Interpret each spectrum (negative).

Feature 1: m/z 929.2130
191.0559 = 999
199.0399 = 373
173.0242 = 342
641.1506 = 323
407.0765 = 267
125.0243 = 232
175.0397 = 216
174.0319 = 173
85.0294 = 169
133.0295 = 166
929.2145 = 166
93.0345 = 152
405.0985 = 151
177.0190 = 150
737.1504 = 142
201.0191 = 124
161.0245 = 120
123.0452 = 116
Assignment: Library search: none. No formula scored well. By mass alone: 125.0243 C6H5O3-, 123.0452 C7H7O2-, 93.0345 C6H5O-, 85.0294 C4H5O2-. Possible markers: 93.0345 (phenolate). CE 27.5.

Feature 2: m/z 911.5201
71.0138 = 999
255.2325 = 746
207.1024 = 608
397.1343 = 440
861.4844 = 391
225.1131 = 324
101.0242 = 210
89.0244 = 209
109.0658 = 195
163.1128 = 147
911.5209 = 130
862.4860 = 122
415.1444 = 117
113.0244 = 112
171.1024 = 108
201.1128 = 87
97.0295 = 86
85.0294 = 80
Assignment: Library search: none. No formula scored well. By mass alone: 163.1128 C11H15O-, 113.0244 C5H5O3-, 109.0658 C7H9O-, 101.0242 C4H5O3-, 97.0295 C5H5O2-, 89.0244 C3H5O3-, 85.0294 C4H5O2-, 71.0138 C3H3O2-. Possible markers: 89.0244 (lactate). CE 27.5.

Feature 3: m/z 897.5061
71.0138 = 999 (C3H3O2-)
255.2327 = 805 (C16H31O2-)
171.1026 = 550 (C9H15O3-)
397.1346 = 522 (C15H25O12-)
207.1023 = 232 (C12H15O3-)
89.0244 = 209 (C3H5O3-)
101.0244 = 183 (C4H5O3-)
897.5056 = 180 (C43H77O19- precursor)
201.1130 = 153 (C10H17O4-)
199.0972 = 139 (C10H15O4-)
225.1130 = 131 (C12H17O4-)
861.4819 = 124
113.0244 = 115 (C5H5O3-)
415.1463 = 106 (C15H27O13-)
379.1245 = 86 (C15H23O11-)
125.0244 = 75 (C6H5O3-)
75.0088 = 73 (C2H3O3-)
235.0822 = 65 (C9H15O7-)
Assignment: Ion C43H77O19-, likely [M-H]- of C43H78O19; structure open. (p = 0.80). CE 27.5.

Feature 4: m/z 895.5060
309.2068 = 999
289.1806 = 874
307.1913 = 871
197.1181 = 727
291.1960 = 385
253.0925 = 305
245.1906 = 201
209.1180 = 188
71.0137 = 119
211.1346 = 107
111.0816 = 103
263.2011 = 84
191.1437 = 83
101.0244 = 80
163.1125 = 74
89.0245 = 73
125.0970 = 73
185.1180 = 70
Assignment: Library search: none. No formula scored well. By mass alone: 125.0970 C8H13O-, 111.0816 C7H11O-, 101.0244 C4H5O3-, 89.0245 C3H5O3-, 71.0137 C3H3O2-. CE 27.5.

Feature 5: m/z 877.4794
877.4794 = 999 (C43H73O18- precursor)
255.2327 = 440 (C16H31O2-)
197.1181 = 329 (C11H17O3-)
71.0138 = 132 (C3H3O2-)
89.0244 = 93 (C3H5O3-)
101.0244 = 80 (C4H5O3-)
179.1078 = 48 (C11H15O2-)
69.0346 = 36 (C4H5O-)
113.0245 = 36 (C5H5O3-)
85.0294 = 34 (C4H5O2-)
151.1129 = 29 (C10H15O-)
256.2360 = 26
161.0970 = 24 (C11H13O-)
397.1340 = 22
87.0087 = 21 (C3H3O3-)
119.0350 = 21 (C4H7O4-)
73.0294 = 20 (C3H5O2-)
125.0244 = 19 (C6H5O3-)
Assignment: Ion formula probably C43H73O18-. (p = 0.59). CE 27.5.

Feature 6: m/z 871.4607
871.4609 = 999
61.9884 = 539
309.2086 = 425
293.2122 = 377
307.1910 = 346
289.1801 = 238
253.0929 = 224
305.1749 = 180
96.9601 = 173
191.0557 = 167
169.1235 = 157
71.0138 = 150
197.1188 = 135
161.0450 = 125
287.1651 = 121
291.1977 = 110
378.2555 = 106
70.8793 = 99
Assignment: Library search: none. No formula scored well. By mass alone: 169.1235 C10H17O2-, 71.0138 C3H3O2-. CE 27.5.

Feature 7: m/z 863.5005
209.1181 = 999 (C12H17O3-)
255.2328 = 544 (C16H31O2-)
397.1346 = 423 (C15H25O12-)
71.0138 = 157 (C3H3O2-)
89.0244 = 138 (C3H5O3-)
227.1286 = 133 (C12H19O4-)
101.0244 = 121 (C4H5O3-)
379.1241 = 99 (C15H23O11-)
415.1456 = 75 (C15H27O13-)
113.0244 = 73 (C5H5O3-)
235.0822 = 61 (C9H15O7-)
125.0245 = 52 (C6H5O3-)
210.1214 = 45
83.0502 = 43 (C5H7O-)
85.0295 = 40 (C4H5O2-)
Assignment: Ion formula probably C43H75O17-. (p = 0.62). CE 27.5.

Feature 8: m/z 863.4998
209.1181 = 999 (C12H17O3-)
255.2328 = 511 (C16H31O2-)
397.1348 = 395 (C15H25O12-)
227.1288 = 188 (C12H19O4-)
71.0138 = 147 (C3H3O2-)
89.0244 = 119 (C3H5O3-)
101.0244 = 119 (C4H5O3-)
379.1241 = 93 (C15H23O11-)
415.1454 = 82 (C15H27O13-)
125.0244 = 66 (C6H5O3-)
113.0244 = 64 (C5H5O3-)
235.0820 = 54 (C9H15O7-)
83.0502 = 49 (C5H7O-)
210.1213 = 47
179.0561 = 46 (C6H11O6-)
161.0455 = 41 (C6H9O5-)
Assignment: Ion formula probably C43H75O17-. (p = 0.62). CE 27.5.

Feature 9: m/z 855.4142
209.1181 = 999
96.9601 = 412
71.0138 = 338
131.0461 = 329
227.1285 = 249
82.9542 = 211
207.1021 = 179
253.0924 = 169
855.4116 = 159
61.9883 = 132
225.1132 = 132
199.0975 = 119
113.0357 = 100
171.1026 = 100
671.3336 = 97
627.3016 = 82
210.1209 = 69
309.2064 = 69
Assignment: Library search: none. No formula scored well. By mass alone: 171.1026 C9H15O3-, 113.0357 C4H5N2O2-, 71.0138 C3H3O2-. CE 27.5.

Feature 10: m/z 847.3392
803.3489 = 999 (C41H55O16- (loss of CO2))
160.0165 = 603
175.0399 = 504 (C10H7O3-)
134.0374 = 393 (C8H6O2-•)
193.0503 = 249 (C10H9O4-)
161.0244 = 203 (C9H5O3-)
804.3520 = 201
59.0137 = 130 (C2H3O2-)
132.0217 = 125
71.0137 = 102 (C3H3O2-)
85.0295 = 86 (C4H5O2-)
223.0610 = 81 (C11H11O5-)
609.2903 = 81
217.0501 = 67 (C12H9O4-)
113.0244 = 62 (C5H5O3-)
150.0321 = 62
627.3007 = 57
101.0243 = 55 (C4H5O3-)
Assignment: Ion C42H55O18-, likely [M-H]- of C42H56O18; structure open. (p = 0.82). CE 27.5.

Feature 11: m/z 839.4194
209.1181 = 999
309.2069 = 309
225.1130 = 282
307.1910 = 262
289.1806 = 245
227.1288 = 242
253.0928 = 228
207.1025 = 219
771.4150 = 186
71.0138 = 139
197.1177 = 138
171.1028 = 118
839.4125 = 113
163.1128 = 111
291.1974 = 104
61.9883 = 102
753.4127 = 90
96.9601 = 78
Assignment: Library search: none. No formula scored well. By mass alone: 171.1028 C9H15O3-, 163.1128 C11H15O-, 71.0138 C3H3O2-. CE 27.5.

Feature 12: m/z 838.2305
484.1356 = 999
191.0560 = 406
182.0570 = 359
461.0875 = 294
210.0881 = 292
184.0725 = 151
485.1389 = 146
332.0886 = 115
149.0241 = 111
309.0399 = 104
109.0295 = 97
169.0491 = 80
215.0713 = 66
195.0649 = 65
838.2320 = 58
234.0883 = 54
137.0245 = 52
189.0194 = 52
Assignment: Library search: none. No formula scored well. By mass alone: 109.0295 C6H5O2-. CE 27.5.

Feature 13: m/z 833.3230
161.0244 = 999 (C9H5O3-)
789.3330 = 725 (C40H53O16- (loss of CO2))
133.0296 = 323 (C8H5O2-)
790.3364 = 156
135.0452 = 147 (C8H7O2-)
191.0561 = 135 (C7H11O6-)
179.0349 = 130 (C9H7O4-)
59.0138 = 104 (C2H3O2-)
96.9601 = 65
221.0451 = 63 (C11H9O5-)
71.0138 = 61 (C3H3O2-)
177.0556 = 55 (C10H9O3-)
85.0294 = 51 (C4H5O2-)
87.0087 = 51 (C3H3O3-)
162.0280 = 51
167.0348 = 49 (C8H7O4-)
101.0244 = 48 (C4H5O3-)
73.0295 = 41 (C3H5O2-)
Assignment: Ion formula probably C41H53O18-. (p = 0.78). CE 27.5.

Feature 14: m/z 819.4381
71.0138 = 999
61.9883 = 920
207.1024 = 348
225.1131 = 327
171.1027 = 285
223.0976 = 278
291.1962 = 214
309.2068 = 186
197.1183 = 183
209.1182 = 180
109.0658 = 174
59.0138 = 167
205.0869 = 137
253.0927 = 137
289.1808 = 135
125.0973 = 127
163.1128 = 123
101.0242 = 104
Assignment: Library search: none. No formula scored well. By mass alone: 171.1027 C9H15O3-, 163.1128 C11H15O-, 125.0973 C8H13O-, 109.0658 C7H9O-, 101.0242 C4H5O3-, 71.0138 C3H3O2-, 59.0138 C2H3O2-. CE 27.5.

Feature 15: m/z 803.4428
209.1181 = 999 (C12H17O3-)
309.2070 = 319 (C18H29O4-)
171.1027 = 284 (C9H15O3-)
225.1130 = 281 (C12H17O4-)
71.0138 = 239 (C3H3O2-)
207.1026 = 208 (C12H15O3-)
291.1964 = 180 (C18H27O3-)
253.0928 = 175 (C9H17O8-)
289.1807 = 166 (C18H25O3-)
307.1914 = 141 (C18H27O4-)
163.1128 = 127 (C11H15O-)
227.1288 = 115 (C12H19O4-)
201.1128 = 98 (C10H17O4-)
59.0137 = 94 (C2H3O2-)
197.1182 = 90 (C11H17O3-)
83.0502 = 72 (C5H7O-)
61.9883 = 66
109.0659 = 65 (C7H9O-)
Assignment: Ion formula probably C40H67O16-. (p = 0.63). CE 27.5.

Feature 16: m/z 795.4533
223.1337 = 999 (C13H19O3-)
293.2123 = 759 (C18H29O3-)
253.0928 = 178 (C9H17O8-)
459.2223 = 165
59.0138 = 126 (C2H3O2-)
195.1387 = 120 (C12H19O2-)
205.1232 = 114 (C13H17O2-)
277.2159 = 91
61.9883 = 89
294.2156 = 80
71.0138 = 70 (C3H3O2-)
224.1372 = 69
171.1025 = 55 (C9H15O3-)
735.4300 = 55
235.0818 = 54 (C9H15O7-)
275.2017 = 52 (C18H27O2-)
101.0245 = 50 (C4H5O3-)
201.1129 = 47 (C10H17O4-)
Assignment: Ion formula probably C42H67O14-. (p = 0.63). CE 27.5.

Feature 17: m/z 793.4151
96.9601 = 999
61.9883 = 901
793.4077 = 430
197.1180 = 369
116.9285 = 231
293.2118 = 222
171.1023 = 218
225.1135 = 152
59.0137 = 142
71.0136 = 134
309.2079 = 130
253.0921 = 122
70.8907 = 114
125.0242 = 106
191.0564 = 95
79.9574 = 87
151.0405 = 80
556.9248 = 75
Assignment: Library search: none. No formula scored well. By mass alone: 125.0242 C6H5O3-, 71.0136 C3H3O2-, 59.0137 C2H3O2-. CE 27.5.

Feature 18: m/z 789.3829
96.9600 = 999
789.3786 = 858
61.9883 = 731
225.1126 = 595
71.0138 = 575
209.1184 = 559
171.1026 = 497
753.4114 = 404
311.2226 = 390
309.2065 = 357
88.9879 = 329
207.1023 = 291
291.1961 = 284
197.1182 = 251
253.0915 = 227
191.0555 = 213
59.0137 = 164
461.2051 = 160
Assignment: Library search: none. No formula scored well. By mass alone: 171.1026 C9H15O3-, 71.0138 C3H3O2-, 59.0137 C2H3O2-. CE 27.5.

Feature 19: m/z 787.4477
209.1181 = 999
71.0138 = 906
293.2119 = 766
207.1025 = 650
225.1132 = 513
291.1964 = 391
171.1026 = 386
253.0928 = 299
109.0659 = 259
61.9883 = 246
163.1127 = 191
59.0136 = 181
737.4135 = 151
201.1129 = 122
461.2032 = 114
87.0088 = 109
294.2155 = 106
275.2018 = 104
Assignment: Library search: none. No formula scored well. By mass alone: 171.1026 C9H15O3-, 163.1127 C11H15O-, 109.0659 C7H9O-, 87.0088 C3H3O3-, 71.0138 C3H3O2-, 59.0136 C2H3O2-. CE 27.5.

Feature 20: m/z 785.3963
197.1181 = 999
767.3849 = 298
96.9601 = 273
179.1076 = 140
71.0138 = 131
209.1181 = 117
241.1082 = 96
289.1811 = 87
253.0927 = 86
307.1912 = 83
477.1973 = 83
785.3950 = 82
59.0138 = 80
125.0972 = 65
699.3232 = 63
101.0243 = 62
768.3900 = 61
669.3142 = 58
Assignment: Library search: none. No formula scored well. By mass alone: 125.0972 C8H13O-, 101.0243 C4H5O3-, 71.0138 C3H3O2-, 59.0138 C2H3O2-. CE 27.5.

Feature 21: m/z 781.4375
277.2169 = 999 (C18H29O2-)
225.1130 = 545 (C12H17O4-)
61.9883 = 313
721.4155 = 243
80.9651 = 242
207.1023 = 222 (C12H15O3-)
96.9600 = 183
59.0138 = 106 (C2H3O2-)
278.2203 = 86
98.9560 = 81
99.0087 = 79 (C4H3O3-)
181.1231 = 78 (C11H17O2-)
225.0070 = 74
722.4154 = 56
243.1236 = 55 (C12H19O5-)
71.0138 = 54 (C3H3O2-)
79.9575 = 54
443.1925 = 46 (C21H31O10-)
Assignment: Ion formula probably C41H65O14-. (p = 0.58). CE 27.5.

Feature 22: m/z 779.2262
207.0884 = 999 (C8H15O6-)
191.0559 = 745 (C7H11O6-)
173.0453 = 379 (C7H9O5-)
192.0650 = 316
224.0548 = 225
425.1307 = 118 (C16H25O13-)
93.0345 = 80 (C6H5O-)
353.0869 = 67
208.0919 = 58
85.0294 = 55 (C4H5O2-)
177.0414 = 51 (C6H9O6-)
Assignment: Ion formula probably C32H43O22-. (p = 0.51). CE 27.5.

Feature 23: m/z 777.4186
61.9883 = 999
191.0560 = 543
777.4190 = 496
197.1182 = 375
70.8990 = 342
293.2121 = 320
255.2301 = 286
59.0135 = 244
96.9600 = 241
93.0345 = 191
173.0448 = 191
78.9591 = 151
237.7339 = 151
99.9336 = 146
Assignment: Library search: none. No formula scored well. By mass alone: 93.0345 C6H5O-, 59.0135 C2H3O2-. Possible markers: 93.0345 (phenolate). CE 27.5.

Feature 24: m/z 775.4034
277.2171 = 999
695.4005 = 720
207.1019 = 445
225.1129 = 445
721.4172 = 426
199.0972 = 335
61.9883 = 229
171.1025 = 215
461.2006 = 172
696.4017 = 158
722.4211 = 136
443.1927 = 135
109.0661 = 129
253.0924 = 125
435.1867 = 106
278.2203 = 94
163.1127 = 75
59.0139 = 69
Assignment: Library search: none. No formula scored well. By mass alone: 171.1025 C9H15O3-, 163.1127 C11H15O-, 109.0661 C7H9O-, 59.0139 C2H3O2-. CE 27.5.

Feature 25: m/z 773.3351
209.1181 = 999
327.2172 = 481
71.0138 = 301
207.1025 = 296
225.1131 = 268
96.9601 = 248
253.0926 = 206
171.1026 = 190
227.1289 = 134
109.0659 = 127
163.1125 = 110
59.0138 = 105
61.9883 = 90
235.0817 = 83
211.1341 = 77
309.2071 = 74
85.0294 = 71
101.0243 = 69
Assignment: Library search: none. No formula scored well. By mass alone: 171.1026 C9H15O3-, 109.0659 C7H9O-, 101.0243 C4H5O3-, 85.0294 C4H5O2-, 71.0138 C3H3O2-, 59.0138 C2H3O2-. CE 27.5.

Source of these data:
Study organism: Coffea arabica
Mass spectrometer: Q Exactive
Project: Reference metabolome of Coffea arabica, several tissues, redundant spectra removed
